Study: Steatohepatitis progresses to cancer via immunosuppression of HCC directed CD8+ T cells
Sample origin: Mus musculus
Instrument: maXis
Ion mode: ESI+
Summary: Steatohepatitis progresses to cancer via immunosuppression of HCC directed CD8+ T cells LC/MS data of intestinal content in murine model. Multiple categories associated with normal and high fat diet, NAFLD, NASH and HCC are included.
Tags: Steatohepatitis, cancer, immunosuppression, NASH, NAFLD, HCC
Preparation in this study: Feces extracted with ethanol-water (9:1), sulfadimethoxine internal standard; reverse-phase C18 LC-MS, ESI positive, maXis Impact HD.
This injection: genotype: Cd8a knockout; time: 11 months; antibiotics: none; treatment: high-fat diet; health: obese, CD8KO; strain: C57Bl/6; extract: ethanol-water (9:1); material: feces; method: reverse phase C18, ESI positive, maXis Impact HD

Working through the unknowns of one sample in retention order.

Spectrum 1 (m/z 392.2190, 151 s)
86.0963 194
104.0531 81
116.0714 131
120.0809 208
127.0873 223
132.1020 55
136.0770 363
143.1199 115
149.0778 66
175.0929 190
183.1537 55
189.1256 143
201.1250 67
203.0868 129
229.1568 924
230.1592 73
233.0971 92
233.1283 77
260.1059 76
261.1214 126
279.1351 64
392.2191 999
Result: Ion C20H30N3O5+, likely [M+H]+ of C20H29N3O5; structure open. This scan alone may not settle the call. (p = 0.76).
Annotated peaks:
392.2191 C20H30N3O5+ (precursor)
279.1351 C14H19N2O4+
233.1283 C13H17N2O2+
233.0971 C17H13O+
229.1568 C11H21N2O3+
203.0868 C16H11+
201.1250 C9H17N2O3+
189.1256 C8H17N2O3+
143.1199 C7H15N2O+
136.0770 C8H10NO+
132.1020 C6H14NO2+
127.0873 C6H11N2O+
120.0809 C8H10N+
116.0714 C5H10NO2+
86.0963 C5H12N+
Candidates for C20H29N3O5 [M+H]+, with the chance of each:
Tyr-Pro-Ile, CCC(C)C(NC(=O)C1CCCN1C(=O)C(N)Cc1ccc(O)cc1)C(=O)O 17%
Tyr-Pro-Leu, CC(C)CC(NC(=O)C1CCCN1C(=O)C(N)Cc1ccc(O)cc1)C(=O)O 5%
Leu-Tyr-Pro, CC(C)CC(N)C(=O)NC(Cc1ccc(O)cc1)C(=O)N1CCCC1C(=O)O 4%
Tyr-Leu-Pro, CC(C)CC(NC(=O)C(N)Cc1ccc(O)cc1)C(=O)N1CCCC1C(=O)O 3%
Ile-Tyr-Pro, CCC(C)C(N)C(=O)NC(Cc1ccc(O)cc1)C(=O)N1CCCC1C(=O)O 3%
something else 68%

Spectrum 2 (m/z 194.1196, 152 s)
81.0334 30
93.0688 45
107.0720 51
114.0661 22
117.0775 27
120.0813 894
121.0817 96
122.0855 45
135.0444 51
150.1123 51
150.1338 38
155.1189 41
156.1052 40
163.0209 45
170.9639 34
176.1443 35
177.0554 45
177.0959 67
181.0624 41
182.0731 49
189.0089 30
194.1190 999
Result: Ion C11H16NO2+, likely [M+H]+ of C11H15NO2; structure open. This scan alone may not settle the call. (p = 0.81).
Annotated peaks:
194.1190 C11H16NO2+ (precursor)
135.0444 C8H7O2+ (loss of C3H9N)
120.0813 C8H10N+ (loss of C3H6O2)

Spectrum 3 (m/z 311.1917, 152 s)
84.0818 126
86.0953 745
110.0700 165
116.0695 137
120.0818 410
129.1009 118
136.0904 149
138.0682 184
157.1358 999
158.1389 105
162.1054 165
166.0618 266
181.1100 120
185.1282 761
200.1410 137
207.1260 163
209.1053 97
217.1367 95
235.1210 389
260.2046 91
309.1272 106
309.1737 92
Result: Small ions: 120.0818 C8H10N+, 84.0818 C5H10N+. Possible markers: 120.0818 (phenylalanine immonium).

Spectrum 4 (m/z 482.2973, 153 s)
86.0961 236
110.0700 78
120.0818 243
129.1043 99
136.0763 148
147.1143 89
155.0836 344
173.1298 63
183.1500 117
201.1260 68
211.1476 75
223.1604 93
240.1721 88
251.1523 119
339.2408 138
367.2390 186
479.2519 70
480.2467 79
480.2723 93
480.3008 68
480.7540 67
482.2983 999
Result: Ion C23H40N5O6+, likely [M+H]+ of C23H39N5O6; structure open. This scan alone may not settle the call. (p = 0.89).
Annotated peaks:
482.2983 C23H40N5O6+ (precursor)
339.2408 C17H31N4O3+
240.1721 C12H22N3O2+
211.1476 C16H19+
201.1260 C9H17N2O3+
183.1500 C10H19N2O+
173.1298 C8H17N2O2+
155.0836 C7H11N2O2+
147.1143 C6H15N2O2+
136.0763 C8H10NO+
129.1043 C6H13N2O+
120.0818 C8H10N+
86.0961 C5H12N+

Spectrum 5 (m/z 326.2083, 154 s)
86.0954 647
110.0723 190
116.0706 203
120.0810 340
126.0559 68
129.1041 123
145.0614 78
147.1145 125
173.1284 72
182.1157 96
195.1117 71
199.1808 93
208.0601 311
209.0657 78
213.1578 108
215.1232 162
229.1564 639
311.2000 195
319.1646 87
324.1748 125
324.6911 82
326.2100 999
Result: Ion C16H28N3O4+, likely [M+H]+ of C16H27N3O4; structure open. (p = 0.90).
Annotated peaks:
326.2100 C16H28N3O4+ (precursor)
229.1564 C11H21N2O3+ (loss of C5H7NO)
199.1808 C11H23N2O+
182.1157 C5H16N3O4+
173.1284 C8H17N2O2+
147.1145 C6H15N2O2+
145.0614 C5H9N2O3+
129.1041 C6H13N2O+
126.0559 C6H8NO2+
120.0810 C8H10N+
116.0706 C5H10NO2+
110.0723 C5H8N3+

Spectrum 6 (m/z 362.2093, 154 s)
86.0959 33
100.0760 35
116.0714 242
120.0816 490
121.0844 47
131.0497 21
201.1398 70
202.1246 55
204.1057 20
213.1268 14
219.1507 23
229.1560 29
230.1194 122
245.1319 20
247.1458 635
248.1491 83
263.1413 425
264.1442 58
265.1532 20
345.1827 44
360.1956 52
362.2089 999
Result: Tentatively Val-Phe-Pro, CC(C)C(N)C(=O)NC(Cc1ccccc1)C(=O)N1CCCC1C(=O)O or a related isomer (C19H27N3O4, [M+H]+). Class: Carboxylic acids and derivatives. (p = 0.52).
Annotated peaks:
362.2089 C19H28N3O4+ (precursor)
345.1827 C19H25N2O4+ (loss of NH3)
263.1413 C14H19N2O3+ (loss of C5H9NO)
247.1458 C14H19N2O2+
230.1194 C14H16NO2+
229.1560 C11H21N2O3+
202.1246 C13H16NO+
201.1398 C13H17N2+
120.0816 C8H10N+
116.0714 C5H10NO2+
100.0760 C5H10NO+
86.0959 C5H12N+

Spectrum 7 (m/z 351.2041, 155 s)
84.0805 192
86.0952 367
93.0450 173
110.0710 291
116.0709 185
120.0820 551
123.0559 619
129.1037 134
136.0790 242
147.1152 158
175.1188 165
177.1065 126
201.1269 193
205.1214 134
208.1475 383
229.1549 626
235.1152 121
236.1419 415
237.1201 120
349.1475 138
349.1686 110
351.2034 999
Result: Ion C17H27N4O4+, likely [M+H]+ of C17H26N4O4; structure open. Class: Carboxylic acids and derivatives. This scan alone may not settle the call. (p = 0.87).
Annotated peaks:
351.2034 C17H27N4O4+ (precursor)
229.1549 C11H21N2O3+
175.1188 C6H15N4O2+
129.1037 C6H13N2O+
123.0559 C6H7N2O+
120.0820 C8H10N+
116.0709 C5H10NO2+
110.0710 C5H8N3+
93.0450 C5H5N2+
84.0805 C5H10N+

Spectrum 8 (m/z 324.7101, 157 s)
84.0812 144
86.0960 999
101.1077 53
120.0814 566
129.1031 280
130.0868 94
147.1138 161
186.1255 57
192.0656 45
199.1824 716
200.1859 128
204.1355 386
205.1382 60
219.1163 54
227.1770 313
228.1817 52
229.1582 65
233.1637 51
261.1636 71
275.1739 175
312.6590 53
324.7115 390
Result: Small ions: 120.0814 C8H10N+, 101.1077 C5H13N2+, 86.0960 C5H12N+, 84.0812 C5H10N+. Possible markers: 120.0814 (phenylalanine immonium), 86.0960 (leucine or isoleucine immonium).

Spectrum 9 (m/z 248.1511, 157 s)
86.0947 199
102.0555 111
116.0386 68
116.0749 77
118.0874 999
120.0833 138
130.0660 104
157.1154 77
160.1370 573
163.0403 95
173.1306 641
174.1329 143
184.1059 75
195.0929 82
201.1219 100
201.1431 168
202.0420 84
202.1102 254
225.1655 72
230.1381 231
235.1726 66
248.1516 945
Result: Best ion formula, uncertain: C11H22NO5+. This scan alone may not settle the call.

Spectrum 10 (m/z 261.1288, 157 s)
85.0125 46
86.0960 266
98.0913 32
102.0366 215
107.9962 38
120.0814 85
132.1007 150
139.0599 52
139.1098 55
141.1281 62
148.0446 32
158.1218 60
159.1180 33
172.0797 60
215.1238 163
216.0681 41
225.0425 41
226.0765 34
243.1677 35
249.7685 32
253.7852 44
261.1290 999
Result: Ion C11H21N2O3S+, likely [M+H]+ of C11H20N2O3S; structure open. Class: Carboxylic acids and derivatives. This scan alone may not settle the call. (p = 0.75).
Annotated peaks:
261.1290 C11H21N2O3S+ (precursor)
215.1238 C10H19N2OS+ (loss of CH2O2)
172.0797 C8H14NOS+ (loss of C3H7NO2)
148.0446 C5H10NO2S+
141.1281 C9H17O+
120.0814 C8H10N+
102.0366 C4H8NS+
86.0960 C5H12N+

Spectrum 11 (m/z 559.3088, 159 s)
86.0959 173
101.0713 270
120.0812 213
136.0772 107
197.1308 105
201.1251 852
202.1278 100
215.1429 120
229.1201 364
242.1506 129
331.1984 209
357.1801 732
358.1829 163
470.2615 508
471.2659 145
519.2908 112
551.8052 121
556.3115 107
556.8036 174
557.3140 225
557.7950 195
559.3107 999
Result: Ion C24H43N6O9+, likely [M+H]+ of C24H42N6O9; structure open. (p = 0.78).
Annotated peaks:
559.3107 C24H43N6O9+ (precursor)
470.2615 C21H36N5O7+ (loss of C3H7NO2)
357.1801 C15H25N4O6+
331.1984 C14H27N4O5+
242.1506 C11H20N3O3+
201.1251 C9H17N2O3+
197.1308 C10H17N2O2+
136.0772 C8H10NO+
120.0812 C8H10N+
101.0713 C4H9N2O+
86.0959 C5H12N+

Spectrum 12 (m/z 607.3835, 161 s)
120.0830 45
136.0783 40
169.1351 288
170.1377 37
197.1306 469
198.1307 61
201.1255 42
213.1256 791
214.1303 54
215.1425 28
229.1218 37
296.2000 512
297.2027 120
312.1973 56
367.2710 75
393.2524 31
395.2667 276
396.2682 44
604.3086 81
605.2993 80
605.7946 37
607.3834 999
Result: Tentatively CC(C)C(NC(=O)C1CCCN1)C(=O)NC(C(=O)NC(C(=O)N1CCCC1C(=O)N1CCCC1C(=O)O)C(C)C)C(C)C or a related isomer (C30H50N6O7, [M+H]+). Class: Polypeptides. (p = 0.63).
Annotated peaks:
607.3834 C30H51N6O7+ (precursor)
312.1973 C20H26NO2+
213.1256 C10H17N2O3+
201.1255 C9H17N2O3+
197.1306 C10H17N2O2+
169.1351 C9H17N2O+
Candidates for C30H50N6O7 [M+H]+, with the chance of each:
CC(C)C(NC(=O)C1CCCN1)C(=O)NC(C(=O)NC(C(=O)N1CCCC1C(=O)N1CCCC1C(=O)O)C(C)C)C(C)C 63%
CC(C)C(N)C(=O)N1CCCC1C(=O)NC(C(=O)NC(C(=O)N1CCCC1C(=O)N1CCCC1C(=O)O)C(C)C)C(C)C (in silico) 4%
something else 33%

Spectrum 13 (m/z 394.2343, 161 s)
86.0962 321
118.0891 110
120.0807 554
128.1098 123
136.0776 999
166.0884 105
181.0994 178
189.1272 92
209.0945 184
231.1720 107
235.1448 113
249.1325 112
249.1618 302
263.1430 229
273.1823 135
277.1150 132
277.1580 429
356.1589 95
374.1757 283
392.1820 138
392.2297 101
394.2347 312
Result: Ion C20H32N3O5+, likely [M+H]+ of C20H31N3O5; structure open. (p = 0.90).
Annotated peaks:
394.2347 C20H32N3O5+ (precursor)
277.1580 C15H21N2O3+
273.1823 C13H25N2O4+
249.1618 C14H21N2O2+
235.1448 C13H19N2O2+
231.1720 C11H23N2O3+
209.0945 C10H13N2O3+
181.0994 C9H13N2O2+
166.0884 C9H12NO2+
136.0776 C8H10NO+
120.0807 C8H10N+
86.0962 C5H12N+

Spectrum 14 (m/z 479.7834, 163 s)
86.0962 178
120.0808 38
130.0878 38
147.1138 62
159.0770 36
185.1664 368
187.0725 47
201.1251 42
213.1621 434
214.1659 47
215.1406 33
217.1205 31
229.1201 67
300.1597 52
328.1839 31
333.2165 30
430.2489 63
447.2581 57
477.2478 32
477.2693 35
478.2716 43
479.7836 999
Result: Small ions: 130.0878 C6H12NO2+, 86.0962 C5H12N+. Possible markers: 86.0962 (leucine or isoleucine immonium).

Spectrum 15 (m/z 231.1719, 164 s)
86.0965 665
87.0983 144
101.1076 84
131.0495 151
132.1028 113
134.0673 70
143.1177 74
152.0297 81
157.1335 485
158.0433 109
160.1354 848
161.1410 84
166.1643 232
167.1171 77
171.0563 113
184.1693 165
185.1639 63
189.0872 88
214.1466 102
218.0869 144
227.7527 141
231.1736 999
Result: Ion C11H23N2O3+, likely [M+H]+ of C11H22N2O3; structure open. Class: Carboxylic acids and derivatives. (p = 0.86).
Annotated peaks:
231.1736 C11H23N2O3+ (precursor)
214.1466 C11H20NO3+ (loss of NH3)
160.1354 C8H18NO2+ (loss of C3H5NO)
157.1335 C8H17N2O+ (loss of C3H6O2)
143.1177 C7H15N2O+ (loss of C4H8O2)
132.1028 C6H14NO2+ (loss of C5H9NO)
101.1076 C5H13N2+
86.0965 C5H12N+

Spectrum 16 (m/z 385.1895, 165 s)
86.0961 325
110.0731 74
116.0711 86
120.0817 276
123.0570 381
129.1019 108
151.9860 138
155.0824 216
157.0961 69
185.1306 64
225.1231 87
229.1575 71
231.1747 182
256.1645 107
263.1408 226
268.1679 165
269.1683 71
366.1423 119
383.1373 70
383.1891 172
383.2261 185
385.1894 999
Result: Small ions: 120.0817 C8H10N+, 116.0711 C5H10NO2+, 86.0961 C5H12N+. Possible markers: 120.0817 (phenylalanine immonium), 86.0961 (leucine or isoleucine immonium).

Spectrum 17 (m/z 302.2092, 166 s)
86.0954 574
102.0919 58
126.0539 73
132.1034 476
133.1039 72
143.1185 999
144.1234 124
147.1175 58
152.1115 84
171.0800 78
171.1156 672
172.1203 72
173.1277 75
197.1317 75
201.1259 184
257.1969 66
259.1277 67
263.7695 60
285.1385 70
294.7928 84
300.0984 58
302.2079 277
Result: Best ion formula, uncertain: C14H28N3O4+. This scan alone may not settle the call. (p = 0.71).
Annotated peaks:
302.2079 C14H28N3O4+ (precursor)
201.1259 C9H17N2O3+
147.1175 C11H15+
143.1185 C7H15N2O+
132.1034 C6H14NO2+
102.0919 C5H12NO+
Candidates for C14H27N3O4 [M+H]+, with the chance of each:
Gly-Ile-Ile, CCC(C)C(NC(=O)C(NC(=O)CN)C(C)CC)C(=O)O 5%
Gly-Leu-Ile, CCC(C)C(NC(=O)C(CC(C)C)NC(=O)CN)C(=O)O 5%
Gly-Ile-Leu, CCC(C)C(NC(=O)CN)C(=O)NC(CC(C)C)C(=O)O 4%
Gly-Leu-Leu, CC(C)CC(NC(=O)C(CC(C)C)NC(=O)CN)C(=O)O 4%
something else 82%

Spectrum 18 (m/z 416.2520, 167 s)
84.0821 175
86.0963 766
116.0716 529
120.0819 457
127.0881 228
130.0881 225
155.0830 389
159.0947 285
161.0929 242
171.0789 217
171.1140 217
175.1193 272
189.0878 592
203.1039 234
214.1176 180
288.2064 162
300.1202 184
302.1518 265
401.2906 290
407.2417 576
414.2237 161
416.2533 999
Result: Small ions: 130.0881 C6H12NO2+, 127.0881 C6H11N2O+, 120.0819 C8H10N+, 116.0716 C5H10NO2+, 86.0963 C5H12N+, 84.0821 C5H10N+. Possible markers: 120.0819 (phenylalanine immonium), 86.0963 (leucine or isoleucine immonium), 84.0821 (lysine or pipecolate immonium).

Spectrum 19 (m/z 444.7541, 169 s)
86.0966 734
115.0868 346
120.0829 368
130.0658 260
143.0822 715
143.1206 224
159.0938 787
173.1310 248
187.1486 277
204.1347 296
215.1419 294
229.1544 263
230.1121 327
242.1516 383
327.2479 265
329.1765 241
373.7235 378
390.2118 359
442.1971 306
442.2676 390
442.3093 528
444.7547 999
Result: Small ions: 130.0658 C9H8N+, 115.0868 C5H11N2O+, 86.0966 C5H12N+. Possible markers: 130.0658 (indole methylene), 86.0966 (leucine or isoleucine immonium).

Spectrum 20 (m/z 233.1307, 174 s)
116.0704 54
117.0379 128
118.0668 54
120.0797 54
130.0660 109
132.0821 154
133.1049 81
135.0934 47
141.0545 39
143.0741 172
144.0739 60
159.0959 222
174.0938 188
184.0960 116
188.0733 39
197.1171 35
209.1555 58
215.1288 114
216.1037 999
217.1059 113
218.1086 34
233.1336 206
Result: Tentatively Tryptophan ethyl ester, CCOC(=O)C(N)Cc1c[nH]c2ccccc12 (C13H16N2O2, [M+H]+). Class: Carboxylic acids and derivatives. This scan alone may not settle the call. (p = 0.61).
Annotated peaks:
216.1037 C13H14NO2+ (loss of NH3)
135.0934 C8H11N2+ (loss of C5H6O2)
132.0821 C9H10N+
130.0660 C9H8N+
118.0668 C8H8N+
116.0704 C5H10NO2+
Candidates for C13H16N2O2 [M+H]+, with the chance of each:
Tryptophan ethyl ester, CCOC(=O)C(N)Cc1c[nH]c2ccccc12 61%
something else 39%

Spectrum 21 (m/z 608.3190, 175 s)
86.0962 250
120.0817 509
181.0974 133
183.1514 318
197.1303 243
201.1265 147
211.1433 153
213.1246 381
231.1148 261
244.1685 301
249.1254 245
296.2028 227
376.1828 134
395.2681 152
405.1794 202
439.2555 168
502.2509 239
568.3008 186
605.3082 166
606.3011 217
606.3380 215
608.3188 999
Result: Small ions: 120.0817 C8H10N+, 86.0962 C5H12N+. Possible markers: 120.0817 (phenylalanine immonium), 86.0962 (leucine or isoleucine immonium).

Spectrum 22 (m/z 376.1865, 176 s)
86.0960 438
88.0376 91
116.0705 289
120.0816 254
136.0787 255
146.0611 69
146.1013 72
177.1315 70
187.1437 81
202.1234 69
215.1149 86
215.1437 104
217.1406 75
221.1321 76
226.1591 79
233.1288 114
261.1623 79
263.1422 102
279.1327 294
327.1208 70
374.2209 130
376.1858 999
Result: Ion C19H26N3O5+, likely [M+H]+ of C19H25N3O5; structure open. This scan alone may not settle the call. (p = 0.74).
Annotated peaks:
376.1858 C19H26N3O5+ (precursor)
263.1422 C14H19N2O3+
261.1623 C15H21N2O2+
233.1288 C13H17N2O2+
226.1591 C16H20N+
221.1321 C17H17+
215.1437 C15H19O+
202.1234 C13H16NO+
187.1437 C9H19N2O2+
146.0611 C9H8NO+
120.0816 C8H10N+
116.0705 C5H10NO2+
86.0960 C5H12N+
